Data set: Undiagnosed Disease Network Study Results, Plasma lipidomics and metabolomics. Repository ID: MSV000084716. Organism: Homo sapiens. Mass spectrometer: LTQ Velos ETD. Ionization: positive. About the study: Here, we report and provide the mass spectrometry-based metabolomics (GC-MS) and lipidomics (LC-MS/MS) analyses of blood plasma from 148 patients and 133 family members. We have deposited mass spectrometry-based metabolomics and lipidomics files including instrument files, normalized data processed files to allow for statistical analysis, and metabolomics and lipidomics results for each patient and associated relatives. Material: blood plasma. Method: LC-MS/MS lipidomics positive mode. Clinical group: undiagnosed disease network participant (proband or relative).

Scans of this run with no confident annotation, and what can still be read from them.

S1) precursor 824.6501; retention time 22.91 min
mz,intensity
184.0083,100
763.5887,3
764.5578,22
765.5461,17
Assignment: Best ion formula, uncertain: C48H91NO7P+. This scan alone may not settle the call.

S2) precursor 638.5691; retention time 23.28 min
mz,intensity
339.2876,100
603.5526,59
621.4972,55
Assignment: C39H76NO5+; most likely C39H72O5 as [M+NH4]+. No structure assigned.

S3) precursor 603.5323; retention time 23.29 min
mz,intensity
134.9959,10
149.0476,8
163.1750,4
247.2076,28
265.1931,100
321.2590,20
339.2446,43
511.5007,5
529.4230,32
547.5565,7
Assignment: Best ion formula, uncertain: C39H71O4+.

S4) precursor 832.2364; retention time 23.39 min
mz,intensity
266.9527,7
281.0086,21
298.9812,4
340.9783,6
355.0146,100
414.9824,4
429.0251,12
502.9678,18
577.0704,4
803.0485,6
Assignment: Reads as siloxane background ion. This scan alone may not settle the call.

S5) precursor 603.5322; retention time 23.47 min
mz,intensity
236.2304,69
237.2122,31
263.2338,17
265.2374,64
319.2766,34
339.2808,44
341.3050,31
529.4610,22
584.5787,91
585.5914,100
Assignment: Best ion formula, uncertain: C39H71O4+. This scan alone may not settle the call. Some main peaks are unassigned, so the spectrum may be mixed.

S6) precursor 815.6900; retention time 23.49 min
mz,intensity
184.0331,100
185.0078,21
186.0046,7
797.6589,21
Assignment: Best ion formula, uncertain: C47H94N2O6P+. What was isolated is the M+2 isotope of that ion.

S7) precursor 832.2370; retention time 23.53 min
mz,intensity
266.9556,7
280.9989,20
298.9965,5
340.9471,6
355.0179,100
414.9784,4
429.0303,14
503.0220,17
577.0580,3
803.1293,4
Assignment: Reads as siloxane background ion. This scan alone may not settle the call.

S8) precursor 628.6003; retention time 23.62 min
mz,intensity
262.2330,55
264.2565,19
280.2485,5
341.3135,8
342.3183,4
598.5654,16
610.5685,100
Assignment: A weak lead: Cer 42:3;O2, C42H79NO3, [M+H-H2O]+. This scan alone may not settle the call.
Peak formulas, by exact mass: 610.5685 C42H74O2+•; 598.5654 C41H74O2+•

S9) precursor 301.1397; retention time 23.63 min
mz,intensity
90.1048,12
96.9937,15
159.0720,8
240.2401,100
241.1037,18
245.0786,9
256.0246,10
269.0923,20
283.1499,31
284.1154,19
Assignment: The ion is C16H22NaO4+. Another ion of the same compound would help confirm this.

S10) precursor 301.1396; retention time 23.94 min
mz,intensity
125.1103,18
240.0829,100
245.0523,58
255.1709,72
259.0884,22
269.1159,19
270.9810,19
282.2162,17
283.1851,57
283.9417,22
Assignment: Best ion formula, uncertain: C16H22NaO4+. Another ion of the same compound would help confirm this.

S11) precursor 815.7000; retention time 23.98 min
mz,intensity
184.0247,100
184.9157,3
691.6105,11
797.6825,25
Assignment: Best ion formula, uncertain: C47H96N2O6P+. This scan alone may not settle the call.

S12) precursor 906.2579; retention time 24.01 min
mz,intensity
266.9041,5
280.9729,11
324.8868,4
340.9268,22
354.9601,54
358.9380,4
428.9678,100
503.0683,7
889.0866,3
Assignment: Reads as siloxane background ion. This scan alone may not settle the call.

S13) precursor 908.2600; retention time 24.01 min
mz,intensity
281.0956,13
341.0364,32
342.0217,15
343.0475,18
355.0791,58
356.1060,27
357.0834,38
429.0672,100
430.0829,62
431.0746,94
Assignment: Reads as siloxane background ion. This scan alone may not settle the call.

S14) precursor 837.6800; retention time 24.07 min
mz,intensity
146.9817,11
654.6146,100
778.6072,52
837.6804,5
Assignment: Probably SM 42:1;O2, C47H95N2O6P, as [M+Na]+.
Peak formulas, by exact mass: 837.6804 C47H95N2NaO6P+ (precursor); 778.6072 C44H86NNaO6P+; 146.9817 C2H5NaO4P+

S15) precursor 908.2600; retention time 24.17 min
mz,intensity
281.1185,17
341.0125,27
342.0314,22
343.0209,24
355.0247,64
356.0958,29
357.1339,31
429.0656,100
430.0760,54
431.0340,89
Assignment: Reads as siloxane background ion. This scan alone may not settle the call.

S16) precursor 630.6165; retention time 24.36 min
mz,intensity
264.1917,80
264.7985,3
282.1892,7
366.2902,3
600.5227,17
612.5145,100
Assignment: The ion is C42H80NO2+. This scan alone may not settle the call. Some main peaks are unassigned, so the spectrum may be mixed.

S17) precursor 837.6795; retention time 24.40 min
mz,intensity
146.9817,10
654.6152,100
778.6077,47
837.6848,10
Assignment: Probably SM 42:1;O2, C47H95N2O6P, as [M+Na]+.
Peak formulas, by exact mass: 837.6848 C47H95N2NaO6P+ (precursor); 778.6077 C44H86NNaO6P+; 146.9817 C2H5NaO4P+

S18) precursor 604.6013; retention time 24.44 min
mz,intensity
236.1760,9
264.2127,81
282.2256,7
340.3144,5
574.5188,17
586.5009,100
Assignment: Best ion formula, uncertain: C40H78NO2+. This scan alone may not settle the call. Some main peaks are unassigned, so the spectrum may be mixed.

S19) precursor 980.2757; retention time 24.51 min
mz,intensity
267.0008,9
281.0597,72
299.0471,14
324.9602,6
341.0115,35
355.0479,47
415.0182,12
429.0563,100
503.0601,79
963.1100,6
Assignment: C45H51NNaO22+; most likely C45H51NO22 as [M+Na]+. No structure assigned. This scan alone may not settle the call.
Peak formulas, by exact mass: 503.0601 C26H15O11+; 429.0563 C22H14NaO8+; 415.0182 C8H15O19+; 355.0479 C9H16NaO13+; 341.0115 C11H10NaO11+

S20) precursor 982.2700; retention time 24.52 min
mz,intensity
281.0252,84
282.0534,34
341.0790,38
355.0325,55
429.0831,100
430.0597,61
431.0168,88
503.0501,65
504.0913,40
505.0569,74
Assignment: Reads as siloxane background ion. This scan alone may not settle the call.

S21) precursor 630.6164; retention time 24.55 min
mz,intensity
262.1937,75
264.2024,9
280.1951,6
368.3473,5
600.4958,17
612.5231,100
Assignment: Best ion formula, uncertain: C42H80NO2+. This scan alone may not settle the call. Some main peaks are unassigned, so the spectrum may be mixed.

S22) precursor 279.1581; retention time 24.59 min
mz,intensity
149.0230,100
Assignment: C16H23O4+; most likely C16H22O4 as [M+H]+. No structure assigned. Class: Benzene and substituted derivatives.
Peak formulas, by exact mass: 149.0230 C8H5O3+
Chance of each structure for C16H22O4 [M+H]+: Diisobutyl phthalate, CC(C)COC(=O)c1ccccc1C(=O)OCC(C)C: 0.30; Dibutyl phthalate, CCCCOC(=O)c1ccccc1C(=O)OCCCC: 0.09; MEHP, CCCCC(CC)COC(=O)c1ccccc1C(=O)O: 0.05; Octyl hydrogen phthalate, CCCCCCCCOC(=O)c1ccccc1C(=O)O: 0.04; 2-Methyl butyl propyl phthalate, CCCOC(=O)c1ccccc1C(=O)OCC(C)CC: 0.04; not listed: 0.48

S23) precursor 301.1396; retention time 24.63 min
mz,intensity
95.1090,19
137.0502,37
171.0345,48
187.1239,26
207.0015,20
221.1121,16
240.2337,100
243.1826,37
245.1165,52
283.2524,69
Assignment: Best ion formula, uncertain: C16H22NaO4+. This scan alone may not settle the call.

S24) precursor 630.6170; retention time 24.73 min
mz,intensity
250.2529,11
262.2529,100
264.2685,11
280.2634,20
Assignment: A weak lead: Cer 42:2;O2, C42H81NO3, [M+H-H2O]+.
Peak formulas, by exact mass: 280.2634 C18H34NO+; 264.2685 C18H34N+; 262.2529 C18H32N+; 250.2529 C17H32N+

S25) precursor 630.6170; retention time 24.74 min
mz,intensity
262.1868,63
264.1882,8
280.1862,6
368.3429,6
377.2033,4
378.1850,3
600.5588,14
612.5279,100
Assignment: The ion is C42H80NO2+. This scan alone may not settle the call. Some main peaks are unassigned, so the spectrum may be mixed.

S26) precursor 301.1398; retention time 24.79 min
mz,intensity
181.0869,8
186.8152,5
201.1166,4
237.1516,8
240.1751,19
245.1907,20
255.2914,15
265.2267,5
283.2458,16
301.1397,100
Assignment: Best ion formula, uncertain: C16H22NaO4+. This scan alone may not settle the call.

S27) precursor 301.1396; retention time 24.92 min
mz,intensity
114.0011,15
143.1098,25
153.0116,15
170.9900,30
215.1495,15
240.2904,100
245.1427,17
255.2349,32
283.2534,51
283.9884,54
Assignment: Best ion formula, uncertain: C16H22NaO4+. This scan alone may not settle the call.

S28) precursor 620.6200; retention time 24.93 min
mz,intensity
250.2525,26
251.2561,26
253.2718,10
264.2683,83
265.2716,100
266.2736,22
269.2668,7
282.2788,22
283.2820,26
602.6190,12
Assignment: Best ion formula, uncertain: C41H80NO2+. What was isolated is the M+2 isotope of that ion.

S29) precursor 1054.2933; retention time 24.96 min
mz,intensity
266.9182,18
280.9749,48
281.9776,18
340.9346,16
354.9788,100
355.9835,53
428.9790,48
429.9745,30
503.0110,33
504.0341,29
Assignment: Reads as siloxane background ion. This scan alone may not settle the call.

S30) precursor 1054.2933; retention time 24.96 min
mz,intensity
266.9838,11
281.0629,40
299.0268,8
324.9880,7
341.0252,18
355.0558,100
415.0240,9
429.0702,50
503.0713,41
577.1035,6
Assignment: Reads as siloxane background ion. This scan alone may not settle the call.
